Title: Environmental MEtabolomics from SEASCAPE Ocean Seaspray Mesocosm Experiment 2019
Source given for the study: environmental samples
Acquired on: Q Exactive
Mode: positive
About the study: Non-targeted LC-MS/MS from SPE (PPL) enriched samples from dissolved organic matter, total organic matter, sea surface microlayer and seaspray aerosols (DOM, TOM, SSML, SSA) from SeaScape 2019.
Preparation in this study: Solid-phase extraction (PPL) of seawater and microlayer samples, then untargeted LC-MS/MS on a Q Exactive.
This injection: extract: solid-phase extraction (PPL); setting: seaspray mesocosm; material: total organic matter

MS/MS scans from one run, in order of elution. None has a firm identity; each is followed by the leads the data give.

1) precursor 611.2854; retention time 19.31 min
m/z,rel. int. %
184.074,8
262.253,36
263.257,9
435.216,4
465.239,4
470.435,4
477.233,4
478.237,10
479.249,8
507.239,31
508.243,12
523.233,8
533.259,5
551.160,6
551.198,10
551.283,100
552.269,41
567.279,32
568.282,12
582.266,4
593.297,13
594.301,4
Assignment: Best ion formula, uncertain: C36H40FN4O2S+. Confidence 0.65.
Peaks: 567.279 C34H39N4O2S+ (C2HF lost); 552.269 C34H38N3O2S+ (C2H2FN lost); 533.259 C35H34FN2O2+ (CH6N2S lost); 523.233 C32H32FN4S+ (C4H8O2 lost); 507.239 C34H34FNS+•; 435.216 C28H32FOS+; 262.253 C18H32N+
Candidates for C36H39FN4O2S [M+H]+, with the chance of each: C#CC1(O)CCC2C3CCc4cc(Oc5nc(F)nc(-c6c7ccccc7c(SCC)n6CCC)n5)ccc4C3CCC21C, p=38%; none of these, p=62%

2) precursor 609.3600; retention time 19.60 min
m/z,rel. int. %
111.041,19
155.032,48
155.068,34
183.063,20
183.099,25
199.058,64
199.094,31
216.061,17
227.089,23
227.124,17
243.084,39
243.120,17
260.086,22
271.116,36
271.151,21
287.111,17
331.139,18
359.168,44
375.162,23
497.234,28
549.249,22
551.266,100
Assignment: C31H54NaO10+; most likely C31H54O10 as [M+Na]+. No structure assigned. Confidence 0.92.
Peaks: 497.234 C23H38NaO10+; 375.162 C15H28NaO9+; 359.168 C15H28NaO8+; 331.139 C15H23O8+; 287.111 C11H20NaO7+; 271.151 C12H24NaO5+; 271.116 C11H20NaO6+; 243.120 C10H20NaO5+; 243.084 C9H16NaO6+; 227.089 C9H16NaO5+; 199.094 C8H16NaO4+; 199.058 C7H12NaO5+; 183.099 C8H16NaO3+; 183.063 C7H12NaO4+; 155.068 C6H12NaO3+; 155.032 C5H8NaO4+; 111.041 C4H8NaO2+
Candidates for C31H54O10 [M+Na]+, with the chance of each: CCCCCCCCc1ccc(OCCOCCOCCOCCOCCOCCOCCOCC(=O)OC)cc1, p=16%; COC(=O)COCCOCCOCCOCCOCCOCCOCCOc1ccc(C(C)(C)CC(C)(C)C)cc1 (in silico), p=7%; none of these, p=77%

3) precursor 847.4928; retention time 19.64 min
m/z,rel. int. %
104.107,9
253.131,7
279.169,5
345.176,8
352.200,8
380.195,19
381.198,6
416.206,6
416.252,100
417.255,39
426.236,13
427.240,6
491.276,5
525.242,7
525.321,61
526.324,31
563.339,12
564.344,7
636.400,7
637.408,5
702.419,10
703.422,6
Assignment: C44H68N6NaO9+; most likely C44H68N6O9 as [M+Na]+. No structure assigned. This scan alone may not settle the call. Confidence 0.75.
Peaks: 702.419 C38H57N5NaO6+; 525.242 C24H34N6NaO6+; 416.252 C21H35N3NaO4+; 380.195 C20H27N3NaO3+; 352.200 C19H27N3NaO2+; 345.176 C14H25N4O6+; 253.131 C14H18N2NaO+; 104.107 C5H14NO+

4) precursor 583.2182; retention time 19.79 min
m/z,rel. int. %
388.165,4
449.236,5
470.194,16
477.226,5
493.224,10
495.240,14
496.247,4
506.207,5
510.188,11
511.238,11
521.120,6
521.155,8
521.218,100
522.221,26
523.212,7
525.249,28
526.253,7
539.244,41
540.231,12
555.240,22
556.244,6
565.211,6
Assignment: C32H31N4O7+; most likely C32H30N4O7 as [M+H]+. No structure assigned. This scan alone may not settle the call. Confidence 0.75.
Peaks: 521.218 C31H29N4O4+ (CH2O3 lost); 510.188 C29H26N4O5+•; 506.207 C31H28N3O4+ (CH3NO3 lost); 495.240 C30H31N4O3+ (C2O4 lost); 493.224 C30H29N4O3+ (C2H2O4 lost); 470.194 C27H26N4O4+•

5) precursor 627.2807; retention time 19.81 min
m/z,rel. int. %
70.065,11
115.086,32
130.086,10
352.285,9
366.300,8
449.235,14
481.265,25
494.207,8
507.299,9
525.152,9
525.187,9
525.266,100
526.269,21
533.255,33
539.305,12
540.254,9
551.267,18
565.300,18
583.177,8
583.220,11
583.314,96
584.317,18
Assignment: Best ion formula, uncertain: C35H39N4O7+. This scan alone may not settle the call.

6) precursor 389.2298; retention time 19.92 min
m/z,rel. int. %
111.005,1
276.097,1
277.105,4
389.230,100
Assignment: Best ion formula, uncertain: C21H34NaO5+. Confidence 0.53.
Peaks: 389.230 C21H34NaO5+ precursor; 277.105 C13H18NaO5+; 276.097 C13H17NaO5+•; 111.005 C3H4NaO3+

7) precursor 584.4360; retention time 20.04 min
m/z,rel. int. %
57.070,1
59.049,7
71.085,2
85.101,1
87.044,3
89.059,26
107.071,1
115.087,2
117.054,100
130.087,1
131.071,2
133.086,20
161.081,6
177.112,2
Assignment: Tentatively CCCCCCCCCCCCOCCOCCOCCOCCOCCOCCOCCOCC(=O)OC or a related isomer (C29H58O10, [M+NH4]+). Likely class: Carboxylic acids and derivatives. Confidence 0.62.
Peaks: 161.081 C7H13O4+; 133.086 C6H13O3+; 117.054 C5H9O3+; 89.059 C4H9O2+; 59.049 C3H7O+
Candidates for C29H58O10 [M+NH4]+, with the chance of each: CCCCCCCCCCCCOCCOCCOCCOCCOCCOCCOCCOCC(=O)OC, p=62%; none of these, p=38%

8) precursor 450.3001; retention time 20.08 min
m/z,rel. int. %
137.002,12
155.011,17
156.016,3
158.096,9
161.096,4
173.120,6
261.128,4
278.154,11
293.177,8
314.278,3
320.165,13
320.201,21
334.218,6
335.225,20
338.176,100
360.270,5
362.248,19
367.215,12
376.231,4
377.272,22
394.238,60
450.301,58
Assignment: C29H40NO3+; most likely C29H39NO3 as [M+H]+. No structure assigned. Confidence 0.72.
Peaks: 450.301 C29H40NO3+ precursor; 394.238 C25H32NO3+ (C4H8 lost); 377.272 C26H35NO+•; 367.215 C23H29NO3+•; 362.248 C25H32NO+ (C4H8O2 lost); 338.176 C21H24NO3+; 335.225 C23H29NO+•; 320.201 C22H26NO+; 320.165 C21H22NO2+; 278.154 C19H20NO+; 161.096 C11H13O+; 158.096 C11H12N+

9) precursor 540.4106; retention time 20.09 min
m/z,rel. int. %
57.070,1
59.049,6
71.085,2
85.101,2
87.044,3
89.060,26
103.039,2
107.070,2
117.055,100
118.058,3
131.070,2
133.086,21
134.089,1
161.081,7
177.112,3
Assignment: [M+NH4]+ of C27H54O9; probably CCCCCCCCCCCCOCCOCCOCCOCCOCCOCCOCC(=O)OC or a near isomer. Likely class: Carboxylic acids and derivatives. Confidence 0.76.
Peaks: 161.081 C7H13O4+; 133.086 C6H13O3+; 117.055 C5H9O3+; 89.060 C4H9O2+; 59.049 C3H7O+
Candidates for C27H54O9 [M+NH4]+, with the chance of each: CCCCCCCCCCCCOCCOCCOCCOCCOCCOCCOCC(=O)OC, p=76%; none of these, p=24%

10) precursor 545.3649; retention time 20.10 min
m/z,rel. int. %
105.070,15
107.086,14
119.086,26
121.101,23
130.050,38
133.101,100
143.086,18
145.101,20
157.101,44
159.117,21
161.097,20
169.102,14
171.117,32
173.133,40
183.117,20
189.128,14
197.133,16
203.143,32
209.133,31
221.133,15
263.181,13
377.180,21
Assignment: Tentatively CCCCCCCCCCCCOCCOCCOCCOCCOCCOCCOCC(=O)OC or a related isomer (C27H54O9, [M+Na]+). Another ion of the same compound would help confirm this. Confidence 0.67.
Peaks: 221.133 C17H17+; 209.133 C16H17+; 203.143 C14H19O+; 197.133 C15H17+; 189.128 C13H17O+; 183.117 C14H15+; 173.133 C13H17+; 171.117 C13H15+; 169.102 C13H13+; 161.097 C11H13O+; 159.117 C12H15+; 157.101 C12H13+; 145.101 C11H13+; 143.086 C11H11+; 133.101 C10H13+; 121.101 C9H13+; 119.086 C9H11+; 107.086 C8H11+; 105.070 C8H9+

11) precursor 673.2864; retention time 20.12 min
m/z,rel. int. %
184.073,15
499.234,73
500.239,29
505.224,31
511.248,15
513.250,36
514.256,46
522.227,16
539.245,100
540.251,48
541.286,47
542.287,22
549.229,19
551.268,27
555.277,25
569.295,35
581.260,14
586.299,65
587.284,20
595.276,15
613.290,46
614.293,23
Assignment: Formula candidates: C30H50NaO13S+ 0.16. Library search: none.

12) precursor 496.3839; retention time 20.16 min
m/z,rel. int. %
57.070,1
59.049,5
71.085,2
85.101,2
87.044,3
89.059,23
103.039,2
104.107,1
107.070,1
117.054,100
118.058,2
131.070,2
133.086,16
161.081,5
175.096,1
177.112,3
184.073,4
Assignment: [M+NH4]+ of C25H50O8; probably CCCCCCCCCCCCOCCOCCOCCOCCOCCOCC(=O)OC or a near isomer. Confidence 0.72.
Peaks: 161.081 C7H13O4+; 133.086 C6H13O3+; 117.054 C5H9O3+; 89.059 C4H9O2+; 59.049 C3H7O+
Candidates for C25H50O8 [M+NH4]+, with the chance of each: CCCCCCCCCCCCOCCOCCOCCOCCOCCOCC(=O)OC, p=72%; none of these, p=28%

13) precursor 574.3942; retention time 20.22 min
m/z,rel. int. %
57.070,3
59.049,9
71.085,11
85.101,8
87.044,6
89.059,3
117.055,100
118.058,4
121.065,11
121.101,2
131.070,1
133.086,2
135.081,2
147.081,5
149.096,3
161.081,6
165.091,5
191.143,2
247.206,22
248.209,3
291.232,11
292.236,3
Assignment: Tentatively CCCCCCCCCc1ccc(OCCOCCOCCOCCOCCOCCOCC(=O)OC)cc1 or a related isomer (C30H52O9, [M+NH4]+). Confidence 0.53.
Peaks: 291.232 C19H31O2+; 247.206 C17H27O+; 165.091 C10H13O2+; 161.081 C7H13O4+; 147.081 C10H11O+; 121.065 C8H9O+; 117.055 C5H9O3+; 87.044 C4H7O2+; 85.101 C6H13+; 71.085 C5H11+; 59.049 C3H7O+
Candidates for C30H52O9 [M+NH4]+, with the chance of each: CCCCCCCCCc1ccc(OCCOCCOCCOCCOCCOCCOCC(=O)OC)cc1, p=41%; CCCCCCCCCc1ccc(OCCOCCOCCOCCOCCOCCOCCC(=O)O)cc1, p=19%; none of these, p=40%

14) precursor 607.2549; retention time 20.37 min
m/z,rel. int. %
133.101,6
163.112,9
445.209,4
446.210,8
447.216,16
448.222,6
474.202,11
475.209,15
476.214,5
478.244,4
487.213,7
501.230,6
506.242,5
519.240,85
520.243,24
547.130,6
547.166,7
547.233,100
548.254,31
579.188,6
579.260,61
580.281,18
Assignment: Best ion formula, uncertain: C35H35N4O6+. Confidence 0.70.
Peaks: 579.260 C34H35N4O5+ (CO lost); 548.254 C34H34N3O4+ (CHNO2 lost); 547.233 C33H31N4O4+ (C2H4O2 lost); 519.240 C32H31N4O3+ (C3H4O3 lost); 506.242 C32H32N3O3+; 475.209 C27H29N3O5+•; 474.202 C27H28N3O5+; 448.222 C26H30N3O4+; 447.216 C28H31O5+; 163.112 C11H15O+; 133.101 C10H13+

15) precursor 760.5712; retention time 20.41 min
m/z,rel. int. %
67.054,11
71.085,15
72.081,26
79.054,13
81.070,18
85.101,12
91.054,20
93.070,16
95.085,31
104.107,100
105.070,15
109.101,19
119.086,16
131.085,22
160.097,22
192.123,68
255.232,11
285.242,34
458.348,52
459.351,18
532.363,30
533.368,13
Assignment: Best ion formula, uncertain: C45H78NO8+.
Peaks: 532.363 C31H50NO6+; 458.348 C25H48NO6+; 285.242 C17H33O3+; 255.232 C16H31O2+; 192.123 C8H18NO4+; 160.097 C7H14NO3+; 131.085 C10H11+; 119.086 C9H11+; 109.101 C8H13+; 105.070 C8H9+; 104.107 C5H14NO+; 95.085 C7H11+; 93.070 C7H9+; 91.054 C7H7+; 85.101 C6H13+; 81.070 C6H9+; 79.054 C6H7+; 72.081 C4H10N+; 71.085 C5H11+; 67.054 C5H7+
